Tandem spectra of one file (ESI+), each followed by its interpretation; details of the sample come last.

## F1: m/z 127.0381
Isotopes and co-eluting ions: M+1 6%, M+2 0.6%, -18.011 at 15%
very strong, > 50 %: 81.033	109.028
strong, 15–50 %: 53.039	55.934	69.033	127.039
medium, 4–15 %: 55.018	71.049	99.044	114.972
Losses from the precursor: H2O to 109.028, CH2O2 to 81.033, C2H2O3 to 53.039. Low-mass fragments fit 109.028 C6H5O2+, 81.033 C5H5O+, 69.033 C4H5O+, 55.018 C3H3O+, 53.039 C4H5+. Formula: undetermined. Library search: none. RT 2 s. Collision energy 60.

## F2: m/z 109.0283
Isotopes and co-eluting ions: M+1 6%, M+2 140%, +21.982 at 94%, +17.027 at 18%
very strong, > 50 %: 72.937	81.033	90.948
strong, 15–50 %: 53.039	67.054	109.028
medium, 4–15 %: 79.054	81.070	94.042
Losses from the precursor: CO to 81.033. Composition C6H5O2+; not identified further. Much of the strong signal is not assigned to this ion. RT 16 s. Collision energy 60.

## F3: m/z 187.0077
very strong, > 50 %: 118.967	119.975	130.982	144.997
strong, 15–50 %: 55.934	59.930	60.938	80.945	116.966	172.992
Likely inorganic or metal-containing ion. The spectrum may be mixed. RT 17 s. Collision energy 60.

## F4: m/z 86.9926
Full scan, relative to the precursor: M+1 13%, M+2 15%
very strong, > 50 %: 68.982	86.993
Likely inorganic or metal-containing ion. RT 24 s. Collision energy 60.

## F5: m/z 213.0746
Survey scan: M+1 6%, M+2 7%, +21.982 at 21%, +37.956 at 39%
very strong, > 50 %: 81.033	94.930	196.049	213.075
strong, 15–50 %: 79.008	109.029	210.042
Losses from the precursor: NH3 to 196.049. [M+K]+ of C6H14N4O2; best candidate, uncertain: Arginine, NC(N)=NCCCC(N)C(=O)O. Class: Carboxylic acids and derivatives. This ion alone may not settle the call. RT 27 s. Collision energy 60.

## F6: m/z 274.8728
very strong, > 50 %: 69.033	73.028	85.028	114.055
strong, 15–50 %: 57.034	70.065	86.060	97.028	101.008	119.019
Low-mass fragments fit 73.028 C3H5O2+, 70.065 C4H8N+, 69.033 C4H5O+, 57.034 C3H5O+. Commonly read as 70.065 (proline immonium), though other structures fit. Formula: undetermined. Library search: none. The spectrum may be mixed. RT 28 s. Collision energy 60.

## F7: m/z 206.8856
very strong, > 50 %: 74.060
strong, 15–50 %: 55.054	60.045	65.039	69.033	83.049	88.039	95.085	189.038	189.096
Formula: undetermined. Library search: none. RT 28 s. Collision energy 60.

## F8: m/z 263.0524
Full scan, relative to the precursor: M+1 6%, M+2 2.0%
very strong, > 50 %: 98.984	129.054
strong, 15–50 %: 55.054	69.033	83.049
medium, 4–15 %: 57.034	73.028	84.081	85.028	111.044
Tentatively Sorbitol-6-phosphate, O=P(O)(O)OCC(O)C(O)C(O)C(O)CO or a related isomer (C6H15O9P, [M+H]+). RT 29 s. Collision energy 60.
Ranked candidates for C6H15O9P [M+H]+: Sorbitol-6-phosphate, O=P(O)(O)OCC(O)C(O)C(O)C(O)CO 0.45 | O=P(O)(O)OC(CO)C(O)C(O)C(O)CO 0.04 | something else 0.51

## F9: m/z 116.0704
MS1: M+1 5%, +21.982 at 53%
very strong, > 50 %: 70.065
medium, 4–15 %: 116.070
Losses from the precursor: CH2O2 to 70.065. Composition C5H10NO2+; not identified further. A better scan would help confirm this. RT 29 s. Collision energy 60.
Ranked candidates: NC(CCCO)C(=O)O as [M+H-H2O]+ 0.24 | Proline, O=C(O)C1CCCN1 as [M+H]+ 0.03 | something else 0.73

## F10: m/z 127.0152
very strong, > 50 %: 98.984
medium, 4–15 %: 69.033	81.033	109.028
Losses from the precursor: C2H4 to 98.984. Likely Ethyl dihydrogen phosphate, CCOP(=O)(O)O (C2H7O4P, [M+H]+). Class: Organic phosphoric acids and derivatives. The spectrum may be mixed. RT 31 s. Collision energy 60.
Ranked candidates for C2H7O4P [M+H]+: Ethyl dihydrogen phosphate, CCOP(=O)(O)O 0.71 | CCOO[PH](=O)O (in silico) 0.03 | something else 0.26

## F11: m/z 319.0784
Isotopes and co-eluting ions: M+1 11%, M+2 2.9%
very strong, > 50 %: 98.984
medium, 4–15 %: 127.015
C9H20O10P+; most likely C9H19O10P as [M+H]+. No structure assigned. RT 32 s. Collision energy 60.

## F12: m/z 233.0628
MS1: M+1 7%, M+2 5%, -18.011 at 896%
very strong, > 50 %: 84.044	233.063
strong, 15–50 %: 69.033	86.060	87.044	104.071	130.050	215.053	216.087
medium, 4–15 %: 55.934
Losses from the precursor: H2O to 215.053. Composition C7H14NaO7+; not identified further. This ion alone may not settle the call. Much of the strong signal is not assigned to this ion. RT 34 s. Collision energy 60.

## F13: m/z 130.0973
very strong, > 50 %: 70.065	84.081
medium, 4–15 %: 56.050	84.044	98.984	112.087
Composition C5H12N3O+; not identified further. The spectrum may be mixed. RT 36 s. Collision energy 60.

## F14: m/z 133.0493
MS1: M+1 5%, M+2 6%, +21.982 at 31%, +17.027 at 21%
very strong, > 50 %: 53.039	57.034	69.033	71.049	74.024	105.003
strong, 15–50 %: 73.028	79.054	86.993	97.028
Losses from the precursor: 2 H2O to 97.028, C2H4O2 to 73.028, CH2O2 + H2O to 69.033. C5H9O4+; most likely C5H8O4 as [M+H]+. No structure assigned. RT 37 s. Collision energy 60.
Ranked candidates for C5H8O4 [M+H]+: O=C1CC(O)C(CO)O1 0.08 | 4,5-dihydroxyoxan-2-one, O=C1CC(O)C(O)CO1 0.07 | Xylosan, OC1C2COC(O2)C1O 0.07 | 3,5-dihydroxyoxan-2-one, O=C1OCC(O)CC1O 0.06 | 4-hydroxy-3-(hydroxymethyl)oxolan-2-one, O=C1OCC(O)C1CO 0.04 | something else 0.68

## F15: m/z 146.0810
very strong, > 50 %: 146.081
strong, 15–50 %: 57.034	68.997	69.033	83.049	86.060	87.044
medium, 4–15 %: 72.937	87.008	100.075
Losses from the precursor: CH2O2 to 100.075, C2H4O2 to 86.060. C6H12NO3+; most likely C6H11NO3 as [M+H]+. No structure assigned. The spectrum may be mixed. RT 37 s. Collision energy 60.

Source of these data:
Source: Quercus ilex
Acquired on: Thermo Q Exactive Orbitrap
Treatment: combined stress (P. cinnamomi inoculation plus drought)
Method: positive mode
Time: day 12
Material: leaf
This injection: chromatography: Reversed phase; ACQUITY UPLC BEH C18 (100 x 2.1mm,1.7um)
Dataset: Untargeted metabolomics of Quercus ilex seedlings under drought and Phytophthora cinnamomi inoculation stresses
